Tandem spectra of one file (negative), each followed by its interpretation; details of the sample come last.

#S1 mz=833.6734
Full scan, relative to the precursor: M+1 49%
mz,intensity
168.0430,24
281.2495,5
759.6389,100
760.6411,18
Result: Likely the lipid SM 39:0;O2 (C44H91N2O6P, [M+CH3COO]-). Estimated probability 0.71. Eluted at 16.6 min. Collision energy 30.
Peak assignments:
  168.0430: C4H11NO4P-
  281.2495: C18H33O2-
  759.6389: C43H88N2O6P- (loss of C3H6O2)

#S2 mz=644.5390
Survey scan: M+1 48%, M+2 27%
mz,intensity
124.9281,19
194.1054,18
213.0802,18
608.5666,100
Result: Likely inorganic or metal-containing ion. Estimated probability 0.65. Eluted at 16.6 min. Collision energy 30.

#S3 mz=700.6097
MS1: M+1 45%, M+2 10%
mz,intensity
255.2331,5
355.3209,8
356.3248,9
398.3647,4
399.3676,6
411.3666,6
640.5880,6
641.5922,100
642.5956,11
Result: Best ion formula, uncertain: C41H82NO7-. Eluted at 16.6 min. Collision energy 30.

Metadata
Organism: Caenorhabditis elegans
Acquired on: Thermo Orbitrap ID-X Tribrid
Study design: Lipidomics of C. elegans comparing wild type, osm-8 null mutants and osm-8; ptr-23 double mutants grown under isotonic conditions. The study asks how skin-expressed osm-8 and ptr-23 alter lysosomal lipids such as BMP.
Material: whole worms (day 1 adults)
Genotype: wild type
Method: negative mode lipidomics, C18
Medium: NGM plates with OP50, 51 mM NaCl
Time: day 1 adult
Project: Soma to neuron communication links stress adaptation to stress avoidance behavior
